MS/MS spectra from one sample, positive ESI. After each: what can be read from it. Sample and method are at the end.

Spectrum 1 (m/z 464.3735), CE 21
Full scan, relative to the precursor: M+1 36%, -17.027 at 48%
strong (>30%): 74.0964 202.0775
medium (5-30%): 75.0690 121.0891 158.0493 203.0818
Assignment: Tentative composition C28H50NO4+. This scan alone may not settle the call. RT 29.6 min.

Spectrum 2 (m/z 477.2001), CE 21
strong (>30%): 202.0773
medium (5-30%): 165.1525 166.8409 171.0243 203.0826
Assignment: No formula scored well. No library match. RT 29.6 min.

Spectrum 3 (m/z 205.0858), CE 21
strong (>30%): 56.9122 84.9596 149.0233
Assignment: C12H13O3+; most likely C12H12O3 as [M+H]+. No structure assigned. RT 29.6 min.
Fragment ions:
  149.0233 C8H5O3+ (loss of C4H8)

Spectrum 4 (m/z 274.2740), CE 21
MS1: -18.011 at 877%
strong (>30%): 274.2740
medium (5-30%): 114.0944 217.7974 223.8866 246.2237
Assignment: Tentative composition C16H36NO2+. RT 29.6 min.

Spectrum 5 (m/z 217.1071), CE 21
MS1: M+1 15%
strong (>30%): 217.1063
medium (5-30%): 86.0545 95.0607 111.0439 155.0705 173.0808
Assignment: Tentative composition C10H17O5+. This spectrum alone may not be enough to confirm it. RT 29.6 min.
Candidates, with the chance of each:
  bis(2-hydroxyethyl) hexanedioate, O=C(CCCCC(=O)OCCO)OCCO as [M+H-H2O]+: 10%
  Lactone G (AA-DEG), O=C1CCCCC(=O)OCCOCCO1 as [M+H]+: 10%
  6-[2-(2-hydroxyethoxy)ethoxy]-6-oxohexanoic acid, O=C(O)CCCCC(=O)OCCOCCO as [M+H-H2O]+: 7%
  something else: 73%
Fragment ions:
  111.0439 C6H7O2+
  155.0705 C8H11O3+ (loss of C2H6O2)
  173.0808 C8H13O4+ (loss of C2H4O)
  217.1063 precursor

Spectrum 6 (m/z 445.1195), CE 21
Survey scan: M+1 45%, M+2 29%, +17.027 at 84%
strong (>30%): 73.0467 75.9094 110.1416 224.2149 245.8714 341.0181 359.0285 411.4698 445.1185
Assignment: Likely siloxane background ion. This scan alone may not settle the call. RT 29.6 min.

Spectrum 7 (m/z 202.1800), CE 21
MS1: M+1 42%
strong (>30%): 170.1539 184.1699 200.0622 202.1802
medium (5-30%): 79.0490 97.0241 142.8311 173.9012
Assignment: Losses from the precursor: H2O to 184.1699, CH4O to 170.1539. No formula scored well. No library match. RT 29.6 min.

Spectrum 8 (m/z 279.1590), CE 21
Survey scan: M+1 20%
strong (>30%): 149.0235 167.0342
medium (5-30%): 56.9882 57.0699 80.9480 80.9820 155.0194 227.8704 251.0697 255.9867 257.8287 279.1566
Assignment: C16H23O4+; most likely C16H22O4 as [M+H]+. No structure assigned. Class: Benzene and substituted derivatives. This scan alone may not settle the call. RT 29.7 min.
Candidates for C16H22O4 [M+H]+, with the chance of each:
  Dibutyl phthalate, CCCCOC(=O)c1ccccc1C(=O)OCCCC: 30%
  Diisobutyl phthalate, CC(C)COC(=O)c1ccccc1C(=O)OCC(C)C: 11%
  Dibutyl terephthalate, CCCCOC(=O)c1ccc(C(=O)OCCCC)cc1: 3%
  something else: 56%
Fragment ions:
  57.0699 C4H9+
  149.0235 C8H5O3+
  167.0342 C8H7O4+
  279.1566 precursor

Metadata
Sample origin: Homo sapiens; human cytomegalovirus
Mass spectrometer: Thermo Orbitrap Exploris 240
Preparation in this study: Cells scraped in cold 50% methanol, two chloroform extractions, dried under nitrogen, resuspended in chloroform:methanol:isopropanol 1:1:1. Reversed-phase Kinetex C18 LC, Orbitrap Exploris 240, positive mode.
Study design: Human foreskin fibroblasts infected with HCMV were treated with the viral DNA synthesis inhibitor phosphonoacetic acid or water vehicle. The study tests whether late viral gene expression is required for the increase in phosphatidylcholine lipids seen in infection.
Time: 72 hours post infection
Method: positive mode, reversed phase C18
Strain: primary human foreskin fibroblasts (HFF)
Dose: 100 ug/mL
Material: cultured primary fibroblast cells
Treatment: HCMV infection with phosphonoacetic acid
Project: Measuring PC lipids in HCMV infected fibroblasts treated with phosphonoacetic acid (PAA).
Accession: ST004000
